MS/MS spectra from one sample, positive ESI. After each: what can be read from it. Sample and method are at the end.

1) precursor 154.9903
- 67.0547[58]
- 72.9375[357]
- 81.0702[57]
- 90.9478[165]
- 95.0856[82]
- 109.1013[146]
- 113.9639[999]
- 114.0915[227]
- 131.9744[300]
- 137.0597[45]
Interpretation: Reads as iron adduct ion (FeC4H7N2O+). Confidence 0.96. tR 415 s.

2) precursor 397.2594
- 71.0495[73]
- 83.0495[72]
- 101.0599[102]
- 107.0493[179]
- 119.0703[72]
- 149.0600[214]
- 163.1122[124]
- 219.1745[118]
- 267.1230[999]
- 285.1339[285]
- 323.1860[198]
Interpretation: [M+H]+ of C22H36O6, probably CC(C)(C)c1cc(CCC(=O)OCC(CO)(CO)CO)cc(C(C)(C)C)c1O. Confidence 0.71. tR 450 s.
Peaks:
- 71.0495 = C4H7O+
- 83.0495 = C5H7O+
- 101.0599 = C5H9O2+
- 107.0493 = C7H7O+ hydroxybenzyl
- 119.0703 = C5H11O3+ from *CC(CO)(CO)CO
- 149.0600 = C9H9O2+
- 163.1122 = C11H15O+
- 219.1745 = C15H23O+ from *Cc1cc(C(C)(C)C)c(O)c(C(C)(C)C)c1
- 267.1230 = C14H19O5+ (C8H18O lost)
- 285.1339 = C14H21O6+ (C8H16 lost)
- 323.1860 = C18H27O5+ (C4H10O lost)
Ranked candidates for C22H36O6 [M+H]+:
- CC(C)(C)c1cc(CCC(=O)OCC(CO)(CO)CO)cc(C(C)(C)C)c1O (0.71)
- CC(C)(C)c1cc(CCC(=O)C(O)C(CO)(CO)CO)cc(C(C)(C)C)c1O (0.03)
- not listed (0.26)

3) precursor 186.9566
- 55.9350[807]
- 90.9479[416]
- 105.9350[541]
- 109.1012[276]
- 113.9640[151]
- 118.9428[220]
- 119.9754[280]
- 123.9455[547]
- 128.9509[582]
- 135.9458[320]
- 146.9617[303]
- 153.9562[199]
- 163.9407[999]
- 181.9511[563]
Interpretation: Likely inorganic or metal-containing ion. Confidence 0.80. tR 444 s.

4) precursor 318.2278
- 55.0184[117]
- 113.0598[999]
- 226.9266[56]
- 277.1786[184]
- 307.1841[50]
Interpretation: Tentative composition C16H32NO5+. Confidence 0.63. tR 421 s.
Peaks:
- 55.0184 = C3H3O+
- 113.0598 = C6H9O2+

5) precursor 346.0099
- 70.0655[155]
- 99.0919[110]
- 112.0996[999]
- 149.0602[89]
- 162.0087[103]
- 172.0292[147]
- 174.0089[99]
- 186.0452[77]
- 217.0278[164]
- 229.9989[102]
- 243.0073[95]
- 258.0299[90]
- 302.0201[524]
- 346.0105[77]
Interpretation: Reads as iron adduct ion (FeC10H14N2O8+). This scan alone may not settle the call. Confidence 0.70. tR 451 s.

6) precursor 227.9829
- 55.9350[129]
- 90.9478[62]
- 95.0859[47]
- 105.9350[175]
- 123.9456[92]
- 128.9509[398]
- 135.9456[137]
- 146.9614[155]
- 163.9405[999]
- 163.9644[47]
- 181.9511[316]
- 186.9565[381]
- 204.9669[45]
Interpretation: Likely inorganic or metal-containing ion. Confidence 0.80. tR 422 s.

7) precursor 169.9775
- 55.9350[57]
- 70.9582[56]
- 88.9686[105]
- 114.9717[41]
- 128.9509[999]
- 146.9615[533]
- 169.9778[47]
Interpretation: Likely inorganic or metal-containing ion. Confidence 0.80. tR 405 s.

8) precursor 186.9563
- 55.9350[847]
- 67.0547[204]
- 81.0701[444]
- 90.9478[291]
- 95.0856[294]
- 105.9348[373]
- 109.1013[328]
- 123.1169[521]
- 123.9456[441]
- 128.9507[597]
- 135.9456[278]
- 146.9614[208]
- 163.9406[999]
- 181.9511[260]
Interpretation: Likely inorganic or metal-containing ion. Confidence 0.80. tR 386 s.

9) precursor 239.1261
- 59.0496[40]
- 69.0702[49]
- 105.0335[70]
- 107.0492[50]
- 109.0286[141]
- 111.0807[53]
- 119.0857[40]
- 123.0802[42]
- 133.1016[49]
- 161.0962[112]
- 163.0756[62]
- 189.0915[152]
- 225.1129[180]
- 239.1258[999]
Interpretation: Ion formula C11H20NaO4+; adduct and structure open. This ion alone may not settle the call. Confidence 0.95. tR 426 s.
Peaks:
- 59.0496 = C3H7O+ (C8H13NaO3 lost)
- 69.0702 = C5H9+ (C6H11NaO4 lost)
- 105.0335 = C7H5O+ (C4H15NaO3 lost)
- 107.0492 = C7H7O+ (C4H13NaO3 lost)
- 109.0286 = C6H5O2+ (C5H15NaO2 lost)
- 111.0807 = C7H11O+ (C4H9NaO3 lost)
- 119.0857 = C9H11+ (C2H9NaO4 lost)
- 123.0802 = C8H11O+ (C3H9NaO3 lost)
- 133.1016 = C10H13+ (CH7NaO4 lost)
- 161.0962 = C11H13O+ (H7NaO3 lost)
- 239.1258 = C11H20NaO4+ precursor

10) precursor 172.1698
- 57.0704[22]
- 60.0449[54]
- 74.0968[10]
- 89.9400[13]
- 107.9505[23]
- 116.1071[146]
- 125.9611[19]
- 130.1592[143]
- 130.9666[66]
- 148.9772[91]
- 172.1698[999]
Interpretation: [M+H]+ of C10H21NO; best candidate, uncertain: N,N-Dibutylacetamide, CCCCN(CCCC)C(C)=O. Confidence 0.67. tR 378 s.
Peaks:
- 57.0704 = C4H9+ (C6H13NO lost)
- 60.0449 = C2H6NO+ (C8H16 lost)
- 74.0968 = C4H12N+ (C6H10O lost)
- 116.1071 = C6H14NO+ (C4H8 lost)
- 130.1592 = C8H20N+ (C2H2O lost)
- 172.1698 = C10H22NO+ precursor
Ranked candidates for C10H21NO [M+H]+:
- N,N-Dibutylacetamide, CCCCN(CCCC)C(C)=O (0.67)
- not listed (0.33)

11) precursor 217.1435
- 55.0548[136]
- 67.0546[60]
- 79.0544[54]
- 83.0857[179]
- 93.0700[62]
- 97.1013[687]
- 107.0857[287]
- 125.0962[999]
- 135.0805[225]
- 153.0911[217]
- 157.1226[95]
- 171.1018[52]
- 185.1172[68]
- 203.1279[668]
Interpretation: [M+H]+ of C11H20O4, probably Dimethyl azelate, COC(=O)CCCCCCCC(=O)OC. Class: Fatty Acyls. Confidence 0.71. tR 425 s.
Peaks:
- 55.0548 = C4H7+ (C7H14O4 lost)
- 67.0546 = C5H7+ (C6H14O4 lost)
- 79.0544 = C6H7+ (C5H14O4 lost)
- 83.0857 = C6H11+ (C5H10O4 lost)
- 93.0700 = C7H9+ (C4H12O4 lost)
- 97.1013 = C7H13+ (C4H8O4 lost)
- 107.0857 = C8H11+ (C3H10O4 lost)
- 125.0962 = C8H13O+ (C3H8O3 lost)
- 135.0805 = C9H11O+ (C2H10O3 lost)
- 153.0911 = C9H13O2+ (C2H8O2 lost)
- 157.1226 = C9H17O2+ from *CCCCCCCC(=O)OC
- 171.1018 = C9H15O3+ (C2H6O lost)
- 185.1172 = C10H17O3+ (CH4O lost)
- 203.1279 = C10H19O4+ (CH2 lost)
Ranked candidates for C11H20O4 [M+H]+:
- Dimethyl azelate, COC(=O)CCCCCCCC(=O)OC (0.71)
- 10-Methoxy-10-oxodecanoic acid, COC(=O)CCCCCCCCC(=O)O (0.04)
- not listed (0.25)

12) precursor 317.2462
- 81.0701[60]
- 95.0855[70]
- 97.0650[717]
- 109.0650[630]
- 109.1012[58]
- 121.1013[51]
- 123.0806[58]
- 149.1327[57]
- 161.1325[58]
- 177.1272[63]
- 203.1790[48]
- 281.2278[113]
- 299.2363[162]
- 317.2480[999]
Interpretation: Precursor loses H2O to 299.2363. Small ions: 161.1325 C12H17+, 149.1327 C11H17+, 123.0806 C8H11O+, 121.1013 C9H13+, 109.1012 C8H13+, 109.0650 C7H9O+, 97.0650 C6H9O+, 95.0855 C7H11+, 81.0701 C6H9+. tR 456 s.

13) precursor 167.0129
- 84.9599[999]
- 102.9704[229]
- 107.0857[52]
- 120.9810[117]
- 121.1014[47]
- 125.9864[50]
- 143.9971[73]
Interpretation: Likely inorganic or metal-containing ion. Confidence 0.80. tR 385 s.

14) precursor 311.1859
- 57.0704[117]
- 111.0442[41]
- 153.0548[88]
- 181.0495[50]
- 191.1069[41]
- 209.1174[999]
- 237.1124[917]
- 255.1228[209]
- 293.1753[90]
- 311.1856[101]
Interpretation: Likely formula C17H26O5 ([M+H]+, ion C17H27O5+). Confidence 0.83. tR 434 s.
Peaks:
- 57.0704 = C4H9+
- 111.0442 = C6H7O2+
- 153.0548 = C8H9O3+ (C9H18O2 lost)
- 181.0495 = C9H9O4+ (C8H18O lost)
- 191.1069 = C12H15O2+ (C5H12O3 lost)
- 209.1174 = C12H17O3+ (C5H10O2 lost)
- 237.1124 = C13H17O4+ (C4H10O lost)
- 255.1228 = C13H19O5+ (C4H8 lost)
- 293.1753 = C17H25O4+ (H2O lost)
- 311.1856 = C17H27O5+ precursor

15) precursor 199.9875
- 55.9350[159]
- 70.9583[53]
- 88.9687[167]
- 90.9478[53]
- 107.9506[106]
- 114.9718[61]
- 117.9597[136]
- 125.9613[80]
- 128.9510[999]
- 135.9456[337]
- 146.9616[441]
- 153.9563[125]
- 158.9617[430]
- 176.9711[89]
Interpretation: Likely inorganic or metal-containing ion. Confidence 0.80. tR 456 s.

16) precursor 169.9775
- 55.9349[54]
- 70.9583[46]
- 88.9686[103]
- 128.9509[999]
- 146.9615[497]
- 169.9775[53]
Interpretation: Likely inorganic or metal-containing ion. Confidence 0.80. tR 447 s.

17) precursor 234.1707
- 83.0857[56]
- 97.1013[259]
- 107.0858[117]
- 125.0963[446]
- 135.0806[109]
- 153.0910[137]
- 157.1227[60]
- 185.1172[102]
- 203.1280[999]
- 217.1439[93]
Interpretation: [M+NH4]+ of C11H20O4; best candidate, uncertain: Dimethyl azelate, COC(=O)CCCCCCCC(=O)OC. Class: Fatty Acyls. Confidence 0.52. tR 424 s.
Peaks:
- 83.0857 = C6H11+ (C5H13NO4 lost)
- 97.1013 = C7H13+ (C4H11NO4 lost)
- 107.0858 = C8H11+ (C3H13NO4 lost)
- 125.0963 = C8H13O+ (C3H11NO3 lost)
- 135.0806 = C9H11O+ (C2H13NO3 lost)
- 153.0910 = C9H13O2+ (C2H11NO2 lost)
- 157.1227 = C9H17O2+ (C2H7NO2 lost)
- 185.1172 = C10H17O3+ (CH7NO lost)
- 203.1280 = C10H19O4+ (CH5N lost)
- 217.1439 = C11H21O4+ (NH3 lost)
Ranked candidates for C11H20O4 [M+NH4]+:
- Dimethyl azelate, COC(=O)CCCCCCCC(=O)OC (0.52)
- 10-Methoxy-10-oxodecanoic acid, COC(=O)CCCCCCCCC(=O)O (0.06)
- not listed (0.42)

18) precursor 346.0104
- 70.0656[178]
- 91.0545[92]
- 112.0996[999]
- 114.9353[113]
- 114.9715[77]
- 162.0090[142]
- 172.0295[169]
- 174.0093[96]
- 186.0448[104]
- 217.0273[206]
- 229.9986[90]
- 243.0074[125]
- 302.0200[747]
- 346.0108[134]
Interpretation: Reads as iron adduct ion (FeC10H14N2O8+). This scan alone may not settle the call. Confidence 0.65. tR 397 s.

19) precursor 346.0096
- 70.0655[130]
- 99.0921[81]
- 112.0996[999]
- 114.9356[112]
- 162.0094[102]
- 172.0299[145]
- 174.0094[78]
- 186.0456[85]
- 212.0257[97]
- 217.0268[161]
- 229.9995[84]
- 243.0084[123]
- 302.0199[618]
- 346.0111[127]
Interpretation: Reads as iron adduct ion (FeC10H14N2O8+). This scan alone may not settle the call. Confidence 0.70. tR 373 s.

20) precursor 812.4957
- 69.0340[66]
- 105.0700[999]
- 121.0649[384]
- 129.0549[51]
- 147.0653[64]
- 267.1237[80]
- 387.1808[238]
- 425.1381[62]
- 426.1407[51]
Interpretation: Small ions: 147.0653 C6H11O4+, 129.0549 C6H9O3+, 121.0649 C8H9O+, 105.0700 C8H9+, 69.0340 C4H5O+. tR 425 s.

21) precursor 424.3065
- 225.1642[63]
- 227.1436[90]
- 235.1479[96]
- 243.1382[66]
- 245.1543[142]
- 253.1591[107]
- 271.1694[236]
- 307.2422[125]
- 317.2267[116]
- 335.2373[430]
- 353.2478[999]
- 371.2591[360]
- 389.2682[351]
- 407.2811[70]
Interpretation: [M+NH4]+ of C24H38O5; best candidate, uncertain: 7-Ketodeoxycholic acid, CC(CCC(=O)O)C1CCC2C3C(=O)CC4CC(O)CCC4(C)C3CC(O)C12C. Class: Steroids and steroid derivatives. Confidence 0.64. tR 393 s.
Peaks:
- 225.1642 = C17H21+ (C7H21NO5 lost)
- 227.1436 = C16H19O+ (C8H23NO4 lost)
- 307.2422 = C23H31+ (CH11NO5 lost)
- 335.2373 = C24H31O+ (H11NO4 lost)
- 353.2478 = C24H33O2+ (H9NO3 lost)
- 371.2591 = C24H35O3+ (2 H2O + NH3 lost)
- 389.2682 = C24H37O4+ (H2O + NH3 lost)
- 407.2811 = C24H39O5+ (NH3 lost)
Ranked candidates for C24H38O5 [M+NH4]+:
- 7-Ketodeoxycholic acid, CC(CCC(=O)O)C1CCC2C3C(=O)CC4CC(O)CCC4(C)C3CC(O)C12C (0.64)
- not listed (0.36)

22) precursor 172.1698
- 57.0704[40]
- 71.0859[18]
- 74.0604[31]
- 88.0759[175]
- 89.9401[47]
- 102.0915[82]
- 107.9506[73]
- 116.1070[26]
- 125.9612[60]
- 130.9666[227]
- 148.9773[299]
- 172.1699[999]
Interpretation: Likely formula C10H21NO ([M+H]+, ion C10H22NO+). tR 418 s.

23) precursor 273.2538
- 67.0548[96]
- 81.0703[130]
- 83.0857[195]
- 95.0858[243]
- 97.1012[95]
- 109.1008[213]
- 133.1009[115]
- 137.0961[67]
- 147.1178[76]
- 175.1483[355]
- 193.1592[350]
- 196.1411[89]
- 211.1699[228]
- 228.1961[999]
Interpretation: Precursor loses C2H7N to 228.1961. Small ions: 109.1008 C8H13+, 97.1012 C7H13+, 95.0858 C7H11+, 83.0857 C6H11+, 81.0703 C6H9+, 67.0548 C5H7+. Candidate ion formulas, none certain: C15H33N2O2+, score 0.31. tR 392 s.

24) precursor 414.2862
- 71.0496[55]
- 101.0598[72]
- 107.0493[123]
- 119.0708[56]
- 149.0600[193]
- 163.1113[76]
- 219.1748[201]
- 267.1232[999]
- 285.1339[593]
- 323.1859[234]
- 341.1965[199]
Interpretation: Ion formula C22H40NO6+; adduct and structure open. Confidence 0.99. tR 449 s.
Peaks:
- 71.0496 = C4H7O+
- 101.0598 = C5H9O2+
- 107.0493 = C7H7O+
- 119.0708 = C5H11O3+
- 149.0600 = C9H9O2+
- 163.1113 = C11H15O+
- 219.1748 = C15H23O+ (C7H17NO5 lost)
- 285.1339 = C14H21O6+ (C8H19N lost)
- 341.1965 = C18H29O6+ (C4H11N lost)

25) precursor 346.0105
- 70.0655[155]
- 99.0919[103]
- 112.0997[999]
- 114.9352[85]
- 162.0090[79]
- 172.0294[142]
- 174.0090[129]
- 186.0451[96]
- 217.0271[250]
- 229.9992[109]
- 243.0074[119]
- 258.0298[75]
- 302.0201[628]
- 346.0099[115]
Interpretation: Precursor loses CO2 to 302.0201. Small ions: 99.0919 C5H11N2+, 70.0655 C4H8N+. Often a marker: 70.0655 (proline immonium); isomers are possible. tR 419 s.

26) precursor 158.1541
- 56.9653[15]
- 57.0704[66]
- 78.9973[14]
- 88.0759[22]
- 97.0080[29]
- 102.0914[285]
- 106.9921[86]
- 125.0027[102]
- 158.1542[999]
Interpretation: Likely formula C9H19NO ([M+H]+, ion C9H20NO+). Confidence 0.82. tR 375 s.
Peaks:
- 57.0704 = C4H9+ (C5H11NO lost)
- 88.0759 = C4H10NO+ (C5H10 lost)
- 102.0914 = C5H12NO+ (C4H8 lost)
- 158.1542 = C9H20NO+ precursor

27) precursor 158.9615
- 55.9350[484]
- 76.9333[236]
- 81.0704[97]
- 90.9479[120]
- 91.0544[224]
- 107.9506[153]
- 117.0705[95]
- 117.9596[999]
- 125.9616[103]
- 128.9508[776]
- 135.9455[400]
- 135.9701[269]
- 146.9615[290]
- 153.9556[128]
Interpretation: Likely inorganic or metal-containing ion. Confidence 0.80. tR 405 s.

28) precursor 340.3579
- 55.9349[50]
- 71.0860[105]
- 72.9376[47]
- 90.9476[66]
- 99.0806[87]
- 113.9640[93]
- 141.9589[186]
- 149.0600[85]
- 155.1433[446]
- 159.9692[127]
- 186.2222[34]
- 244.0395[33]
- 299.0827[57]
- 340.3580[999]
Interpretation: Ion formula C22H46NO+; adduct and structure open. This scan alone may not settle the call. tR 454 s.

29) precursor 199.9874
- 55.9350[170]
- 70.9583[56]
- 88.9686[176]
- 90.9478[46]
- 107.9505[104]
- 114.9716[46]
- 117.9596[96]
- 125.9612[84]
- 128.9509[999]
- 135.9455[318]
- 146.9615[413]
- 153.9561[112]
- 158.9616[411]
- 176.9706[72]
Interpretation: Likely inorganic or metal-containing ion. Confidence 0.80. tR 389 s.

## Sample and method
Species: Mus musculus
Instrument: Q Exactive
Preparation in this study: Microflow LC on a Q Exactive.
Study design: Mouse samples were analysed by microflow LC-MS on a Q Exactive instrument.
Method: microflow LC, Q Exactive
Study: 07192021 samples QE data
